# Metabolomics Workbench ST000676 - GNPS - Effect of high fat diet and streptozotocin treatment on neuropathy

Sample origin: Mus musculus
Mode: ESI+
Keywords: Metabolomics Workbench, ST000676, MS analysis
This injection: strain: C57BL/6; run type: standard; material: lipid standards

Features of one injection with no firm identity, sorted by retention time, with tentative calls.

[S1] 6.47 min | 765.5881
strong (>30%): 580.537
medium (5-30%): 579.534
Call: Likely the lipid SM 37:2;O2 (C42H83N2O6P, [M+Na]+). Another ion of the same compound would help confirm this. Estimated probability 0.87.

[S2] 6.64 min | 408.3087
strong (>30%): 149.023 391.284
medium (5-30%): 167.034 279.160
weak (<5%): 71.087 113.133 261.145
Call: Ion C24H42NO4+, likely [M+NH4]+ of C24H38O4; structure open. Class: Benzene and substituted derivatives. Estimated probability 0.87.
Chance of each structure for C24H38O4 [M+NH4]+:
- Bis(2-ethylhexyl) terephthalate, CCCCC(CC)COC(=O)c1ccc(C(=O)OCC(CC)CCCC)cc1: 30%
- bis(2-ethylhexyl) benzene-1,3-dicarboxylate, CCCCC(CC)COC(=O)c1cccc(C(=O)OCC(CC)CCCC)c1: 9%
- dioctyl benzene-1,4-dicarboxylate, CCCCCCCCOC(=O)c1ccc(C(=O)OCCCCCCCC)cc1: 6%
- bis(6-methylheptyl) benzene-1,3-dicarboxylate, CC(C)CCCCCOC(=O)c1cccc(C(=O)OCCCCCC(C)C)c1: 4%
- dioctyl benzene-1,3-dicarboxylate, CCCCCCCCOC(=O)c1cccc(C(=O)OCCCCCCCC)c1: 4%
- something else: 47%
Peaks:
- 149.023 C8H5O3+
- 167.034 C8H7O4+
- 279.160 C16H23O4+ loss of C8H19N
- 391.284 C24H39O4+ loss of NH3

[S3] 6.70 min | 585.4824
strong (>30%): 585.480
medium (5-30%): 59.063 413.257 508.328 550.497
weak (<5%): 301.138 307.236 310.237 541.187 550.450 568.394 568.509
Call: Ion formula C33H65N2O6+; adduct and structure open. Another ion of the same compound would help confirm this.

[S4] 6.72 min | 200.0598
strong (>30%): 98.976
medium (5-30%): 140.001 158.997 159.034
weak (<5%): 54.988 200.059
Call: Reads as calcium adduct ion (CaC7H14NO3+). Estimated probability 0.58.

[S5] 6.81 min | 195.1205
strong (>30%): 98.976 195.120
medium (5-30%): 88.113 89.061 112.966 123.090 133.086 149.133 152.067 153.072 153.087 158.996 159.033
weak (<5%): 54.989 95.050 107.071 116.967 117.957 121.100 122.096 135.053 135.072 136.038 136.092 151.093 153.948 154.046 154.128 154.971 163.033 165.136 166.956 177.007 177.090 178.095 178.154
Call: Fragments with one fitting formula: 149.133 C11H17+, 88.113 C5H14N+.

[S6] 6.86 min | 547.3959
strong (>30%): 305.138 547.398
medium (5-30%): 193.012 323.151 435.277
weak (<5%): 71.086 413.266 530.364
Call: Ion C33H55O6+, likely [M+H]+ of C33H54O6; structure open. Class: Benzene and substituted derivatives. Estimated probability 0.96.
Chance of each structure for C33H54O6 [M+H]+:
- Tris(2-ethylhexyl)trimellitate, CCCCC(CC)COC(=O)c1ccc(C(=O)OCC(CC)CCCC)c(C(=O)OCC(CC)CCCC)c1: 30%
- trioctyl benzene-1,2,4-tricarboxylate, CCCCCCCCOC(=O)c1ccc(C(=O)OCCCCCCCC)c(C(=O)OCCCCCCCC)c1: 15%
- tris(6-methylheptyl) benzene-1,2,4-tricarboxylate, CC(C)CCCCCOC(=O)c1ccc(C(=O)OCCCCCC(C)C)c(C(=O)OCCCCCC(C)C)c1: 14%
- something else: 41%
Peaks:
- 193.012 C9H5O5+
- 305.138 C17H21O5+
- 323.151 C17H23O6+
- 435.277 C25H39O6+ loss of C8H16
- 547.398 precursor

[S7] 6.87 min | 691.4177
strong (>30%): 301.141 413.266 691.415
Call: Best ion formula, uncertain: C40H60NaO8+. A better scan would help confirm this. Estimated probability 0.87.
Peaks:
- 301.141 C16H22NaO4+
- 691.415 precursor

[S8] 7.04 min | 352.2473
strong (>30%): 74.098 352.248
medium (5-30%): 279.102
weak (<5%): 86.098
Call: Ion formula C20H34NO4+; adduct and structure open. A better scan would help confirm this.

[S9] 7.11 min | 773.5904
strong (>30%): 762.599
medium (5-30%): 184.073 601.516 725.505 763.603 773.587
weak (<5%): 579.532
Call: Best ion formula, uncertain: C45H82NaO8+. Another ion of the same compound would help confirm this. Some main peaks are unassigned, so the spectrum may be mixed.

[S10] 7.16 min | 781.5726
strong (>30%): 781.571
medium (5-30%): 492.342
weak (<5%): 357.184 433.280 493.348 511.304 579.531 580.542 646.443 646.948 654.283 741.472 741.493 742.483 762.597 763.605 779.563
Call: Best ion formula, uncertain: C45H82O8P+. Another ion of the same compound would help confirm this.

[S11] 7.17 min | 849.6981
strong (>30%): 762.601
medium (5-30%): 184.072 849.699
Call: Best ion formula, uncertain: C47H98N2O8P+. A better scan would help confirm this. Estimated probability 0.83.
Peaks:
- 184.072 C5H15NO4P+
- 762.601 C42H85NO8P+ loss of C5H13N
- 849.699 precursor

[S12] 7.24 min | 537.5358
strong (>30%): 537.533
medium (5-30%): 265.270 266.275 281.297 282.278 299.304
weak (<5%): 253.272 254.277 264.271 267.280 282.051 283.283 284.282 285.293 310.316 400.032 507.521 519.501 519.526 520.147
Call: Ion C34H69N2O2+, likely [M+H]+ of C34H68N2O2; structure open. Estimated probability 0.83.
Chance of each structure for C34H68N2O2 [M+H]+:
- N-(1-amino-3-hydroxyoctadec-4-en-2-yl)hexadecanamide, CCCCCCCCCCCCCC=CC(O)C(CN)NC(=O)CCCCCCCCCCCCCCC: 26%
- N-[2-(hexadecanoylamino)ethyl]hexadecanamide, CCCCCCCCCCCCCCCC(=O)NCCNC(=O)CCCCCCCCCCCCCCC: 9%
- N-[1-(hexadecanoylamino)ethyl]hexadecanamide, CCCCCCCCCCCCCCCC(=O)NC(C)NC(=O)CCCCCCCCCCCCCCC: 4%
- something else: 61%
Peaks:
- 267.280 C17H35N2+
- 281.297 C18H37N2+
- 282.278 C18H36NO+
- 299.304 C18H39N2O+
- 507.521 C33H67N2O+ loss of CH2O
- 519.526 C34H67N2O+ loss of H2O
- 537.533 precursor

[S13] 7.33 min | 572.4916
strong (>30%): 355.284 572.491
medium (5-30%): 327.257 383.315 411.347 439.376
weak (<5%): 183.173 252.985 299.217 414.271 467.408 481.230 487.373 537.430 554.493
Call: Ion C33H66NO6+, likely [M+NH4]+ of C33H62O6; structure open. Class: Glycerolipids. Estimated probability 0.99.
Peaks:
- 183.173 C12H23O+
- 355.284 C21H39O4+
- 383.315 C23H43O4+ loss of C10H23NO2
- 411.347 C25H47O4+ loss of C8H19NO2
- 439.376 C27H51O4+ loss of C6H15NO2
- 572.491 precursor

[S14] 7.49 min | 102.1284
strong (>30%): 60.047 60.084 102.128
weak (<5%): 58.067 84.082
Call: Best ion formula, uncertain: C6H16N+. Some main peaks are unassigned, so the spectrum may be mixed.

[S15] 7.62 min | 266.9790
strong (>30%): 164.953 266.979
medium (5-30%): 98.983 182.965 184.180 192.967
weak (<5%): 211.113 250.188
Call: Reads as inorganic or metal-containing ion. Estimated probability 0.80.
